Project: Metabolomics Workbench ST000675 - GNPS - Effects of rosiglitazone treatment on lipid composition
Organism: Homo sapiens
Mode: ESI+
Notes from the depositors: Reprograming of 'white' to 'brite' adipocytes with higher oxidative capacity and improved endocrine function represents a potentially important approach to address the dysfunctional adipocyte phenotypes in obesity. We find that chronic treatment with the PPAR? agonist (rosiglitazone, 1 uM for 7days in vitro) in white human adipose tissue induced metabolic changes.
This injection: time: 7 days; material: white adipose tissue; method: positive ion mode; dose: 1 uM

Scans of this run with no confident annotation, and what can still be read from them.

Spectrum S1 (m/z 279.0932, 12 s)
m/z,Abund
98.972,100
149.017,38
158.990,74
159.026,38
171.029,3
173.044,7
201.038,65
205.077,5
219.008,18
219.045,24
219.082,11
Ion formula C18H16OP+; adduct and structure open. This scan alone may not settle the call. Much of the strong signal is not assigned to this ion.

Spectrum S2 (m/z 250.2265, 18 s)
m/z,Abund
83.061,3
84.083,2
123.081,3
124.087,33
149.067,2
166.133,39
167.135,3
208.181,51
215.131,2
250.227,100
C15H28N3+; most likely C15H27N3 as [M+H]+. No structure assigned. Confidence 0.87.
Peaks: 250.227 = C15H28N3+ precursor | 208.181 = C12H22N3+ | 166.133 = C9H16N3+ | 124.087 = C6H10N3+ | 83.061 = C4H7N2+

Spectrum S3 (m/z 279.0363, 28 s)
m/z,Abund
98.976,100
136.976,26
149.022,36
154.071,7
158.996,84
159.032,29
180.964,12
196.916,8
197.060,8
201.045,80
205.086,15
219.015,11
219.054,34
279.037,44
Reads as calcium adduct ion (CaC8H15O8+). Confidence 0.75.

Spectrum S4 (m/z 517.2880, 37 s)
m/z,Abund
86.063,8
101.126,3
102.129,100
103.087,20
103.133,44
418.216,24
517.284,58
Low-mass fragments fit 103.087 C4H11N2O+, 102.129 C6H16N+.

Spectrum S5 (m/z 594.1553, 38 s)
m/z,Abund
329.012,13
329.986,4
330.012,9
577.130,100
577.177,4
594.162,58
Losses from the precursor: NH3 to 577.130. Formula candidates: C30H28NO12+ (91% of fragment height).

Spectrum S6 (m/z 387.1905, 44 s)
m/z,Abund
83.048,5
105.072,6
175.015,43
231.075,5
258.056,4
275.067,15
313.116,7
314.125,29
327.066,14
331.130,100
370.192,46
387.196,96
Losses from the precursor: C4H8 to 331.130. Formula candidates: C21H27N2O5+ (80% of fragment height).

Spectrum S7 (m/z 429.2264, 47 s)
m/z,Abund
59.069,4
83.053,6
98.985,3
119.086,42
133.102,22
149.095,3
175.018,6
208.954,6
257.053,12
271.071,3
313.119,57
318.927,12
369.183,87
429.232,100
Low-mass fragments fit 133.102 C10H13+, 119.086 C9H11+.

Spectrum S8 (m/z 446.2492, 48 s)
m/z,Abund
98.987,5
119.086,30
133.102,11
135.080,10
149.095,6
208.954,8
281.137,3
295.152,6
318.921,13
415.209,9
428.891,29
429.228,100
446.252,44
Low-mass fragments fit 119.086 C9H11+. Formula candidates: C18H41NO9P+ (65% of fragment height); C25H36NO6+ (61% of fragment height).

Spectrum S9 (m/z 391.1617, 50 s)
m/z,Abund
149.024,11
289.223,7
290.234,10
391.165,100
Best ion formula, uncertain: C21H24N2NaO4+. This ion alone may not settle the call.

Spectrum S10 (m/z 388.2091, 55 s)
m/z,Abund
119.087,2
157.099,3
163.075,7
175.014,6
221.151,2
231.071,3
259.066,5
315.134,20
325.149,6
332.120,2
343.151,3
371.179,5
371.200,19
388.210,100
Losses from the precursor: C2H7N to 343.151. Low-mass fragments fit 119.087 C9H11+.

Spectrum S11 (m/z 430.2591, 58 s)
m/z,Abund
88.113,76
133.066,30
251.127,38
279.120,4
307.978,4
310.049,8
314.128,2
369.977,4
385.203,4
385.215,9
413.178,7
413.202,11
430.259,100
Low-mass fragments fit 88.113 C5H14N+.

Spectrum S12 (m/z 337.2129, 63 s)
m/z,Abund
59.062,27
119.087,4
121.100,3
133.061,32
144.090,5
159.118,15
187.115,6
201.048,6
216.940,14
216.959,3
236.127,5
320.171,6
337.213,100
Best ion formula, uncertain: C18H34KO3+. This ion alone may not settle the call.

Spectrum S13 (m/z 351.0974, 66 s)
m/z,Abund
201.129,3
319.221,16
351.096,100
Ion formula C19H20KO4+; adduct and structure open. This ion alone may not settle the call.

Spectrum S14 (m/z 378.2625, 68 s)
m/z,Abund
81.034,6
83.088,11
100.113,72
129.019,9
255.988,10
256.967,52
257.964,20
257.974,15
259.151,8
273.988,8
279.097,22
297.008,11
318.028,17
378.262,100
Best ion formula, uncertain: C22H36NO4+.

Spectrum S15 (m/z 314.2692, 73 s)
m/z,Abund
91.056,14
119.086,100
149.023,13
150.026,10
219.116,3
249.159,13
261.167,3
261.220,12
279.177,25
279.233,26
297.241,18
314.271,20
C18H36NO3+; most likely C18H32O3 as [M+NH4]+. No structure assigned. Confidence 0.73.
Peaks: 314.271 = C18H36NO3+ precursor | 297.241 = C18H33O3+ | 279.233 = C18H31O2+ | 261.220 = C18H29O+ | 119.086 = C9H11+

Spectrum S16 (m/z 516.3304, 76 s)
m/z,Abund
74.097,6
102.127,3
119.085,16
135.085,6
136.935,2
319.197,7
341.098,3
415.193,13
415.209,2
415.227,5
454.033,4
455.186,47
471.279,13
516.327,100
Low-mass fragments fit 102.127 C6H16N+, 74.097 C4H12N+.

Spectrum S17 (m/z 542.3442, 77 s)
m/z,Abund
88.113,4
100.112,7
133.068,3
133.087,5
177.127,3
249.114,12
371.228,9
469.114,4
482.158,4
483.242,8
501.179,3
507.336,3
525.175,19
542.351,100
Low-mass fragments fit 100.112 C6H14N+, 88.113 C5H14N+.

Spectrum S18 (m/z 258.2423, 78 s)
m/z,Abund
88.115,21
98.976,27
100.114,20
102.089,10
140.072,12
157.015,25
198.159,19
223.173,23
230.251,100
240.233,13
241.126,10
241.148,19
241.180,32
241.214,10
Losses from the precursor: H2O to 240.233.

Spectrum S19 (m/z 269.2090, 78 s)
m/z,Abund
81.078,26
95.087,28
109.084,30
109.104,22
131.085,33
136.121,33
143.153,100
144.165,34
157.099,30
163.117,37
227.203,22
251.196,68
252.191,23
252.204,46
Unknown.

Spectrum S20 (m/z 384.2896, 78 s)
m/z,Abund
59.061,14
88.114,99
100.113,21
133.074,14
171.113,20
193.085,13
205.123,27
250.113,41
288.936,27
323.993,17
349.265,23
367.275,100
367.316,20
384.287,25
Low-mass fragments fit 100.113 C6H14N+, 59.061 C2H7N2+.

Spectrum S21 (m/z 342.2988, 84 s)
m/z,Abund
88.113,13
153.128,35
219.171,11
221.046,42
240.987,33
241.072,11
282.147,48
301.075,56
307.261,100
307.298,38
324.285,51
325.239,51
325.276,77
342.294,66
Ion formula C20H40NO3+; adduct and structure open.

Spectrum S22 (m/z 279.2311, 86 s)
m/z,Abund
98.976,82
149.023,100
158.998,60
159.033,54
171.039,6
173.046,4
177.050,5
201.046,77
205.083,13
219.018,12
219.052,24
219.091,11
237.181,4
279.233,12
Best ion formula, uncertain: C18H31O2+. This spectrum alone may not be enough to confirm it. Much of the strong signal is not assigned to this ion.

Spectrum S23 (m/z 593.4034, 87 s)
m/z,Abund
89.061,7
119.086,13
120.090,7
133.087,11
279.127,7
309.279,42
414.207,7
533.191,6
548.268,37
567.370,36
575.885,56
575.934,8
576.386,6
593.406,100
Low-mass fragments fit 119.086 C9H11+, 89.061 C4H9O2+.

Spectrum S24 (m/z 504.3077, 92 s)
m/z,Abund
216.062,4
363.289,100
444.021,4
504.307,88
Best ion formula, uncertain: C25H47NO7P+. Likely class: Glycerophospholipids. Confidence 0.81.
Peaks: 504.307 = C25H47NO7P+ precursor | 363.289 = C23H39O3+

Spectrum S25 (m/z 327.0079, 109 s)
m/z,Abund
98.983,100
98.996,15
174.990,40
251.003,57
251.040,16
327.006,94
Unknown.

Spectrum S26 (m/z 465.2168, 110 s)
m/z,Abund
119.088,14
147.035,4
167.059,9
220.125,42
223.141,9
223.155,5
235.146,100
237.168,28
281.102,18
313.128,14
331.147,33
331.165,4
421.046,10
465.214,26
Formula candidates: C27H33N2O3S+ (86% of fragment height).

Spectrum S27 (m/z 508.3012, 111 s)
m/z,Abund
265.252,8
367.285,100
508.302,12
Best ion formula, uncertain: C24H47NO8P+. Likely class: Glycerophospholipids. Confidence 0.89.
Peaks: 508.302 = C24H47NO8P+ precursor | 367.285 = C22H39O4+ | 265.252 = C18H33O+

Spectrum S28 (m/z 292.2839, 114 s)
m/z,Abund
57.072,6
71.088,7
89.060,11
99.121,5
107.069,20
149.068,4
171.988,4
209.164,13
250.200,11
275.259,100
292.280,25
Losses from the precursor: NH3 to 275.259. Low-mass fragments fit 107.069 C4H11O3+, 89.060 C4H9O2+.

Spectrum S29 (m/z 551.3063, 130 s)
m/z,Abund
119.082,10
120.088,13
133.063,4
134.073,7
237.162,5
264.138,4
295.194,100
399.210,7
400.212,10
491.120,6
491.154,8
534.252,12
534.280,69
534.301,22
Losses from the precursor: NH3 to 534.280. Formula candidates: C28H47N4O3S2+ (86% of fragment height); C27H43N4O8+ (83% of fragment height).
